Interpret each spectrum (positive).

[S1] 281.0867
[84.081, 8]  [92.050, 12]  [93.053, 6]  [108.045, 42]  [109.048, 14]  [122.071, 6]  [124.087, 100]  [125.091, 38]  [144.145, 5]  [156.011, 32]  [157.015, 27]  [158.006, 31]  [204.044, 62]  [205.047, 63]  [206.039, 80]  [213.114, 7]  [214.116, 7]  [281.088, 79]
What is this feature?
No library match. No formula scored well. By mass alone: 124.087 C6H10N3+, 122.071 C6H8N3+, 108.045 C6H6NO+, 84.081 C5H10N+. Eluted at 141 s.

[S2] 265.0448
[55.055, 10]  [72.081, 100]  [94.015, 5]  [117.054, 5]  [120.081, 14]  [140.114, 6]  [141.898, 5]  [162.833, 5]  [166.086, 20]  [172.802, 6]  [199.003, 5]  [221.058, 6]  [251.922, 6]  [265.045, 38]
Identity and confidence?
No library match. No formula scored well. By mass alone: 117.054 C5H9O3+. Eluted at 116 s.

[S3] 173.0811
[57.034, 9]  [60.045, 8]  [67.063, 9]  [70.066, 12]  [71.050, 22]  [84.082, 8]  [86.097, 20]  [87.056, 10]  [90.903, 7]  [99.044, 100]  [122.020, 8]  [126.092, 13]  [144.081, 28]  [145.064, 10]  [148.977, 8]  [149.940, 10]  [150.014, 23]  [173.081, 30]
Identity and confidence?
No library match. No formula scored well. By mass alone: 99.044 C5H7O2+. Eluted at 38 s.

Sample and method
Species: Rattus norvegicus
MS platform: Q Exactive
Study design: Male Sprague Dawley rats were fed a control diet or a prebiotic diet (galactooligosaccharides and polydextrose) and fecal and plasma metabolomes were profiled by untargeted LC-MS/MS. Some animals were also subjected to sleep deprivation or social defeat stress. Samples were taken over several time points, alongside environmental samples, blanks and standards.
Time: time point 3
Latitude and longitude as deposited: 42.06 N, 87.67 W
Sleep: ad libitum
Material: feces
Strain: Sprague Dawley
Extract: methanol-water methanol-water (1:1)
Method: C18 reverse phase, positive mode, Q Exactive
Treatment: prebiotic diet (GOS and polydextrose)
Dataset: ONR Primary - Stool and Plasma
Tags: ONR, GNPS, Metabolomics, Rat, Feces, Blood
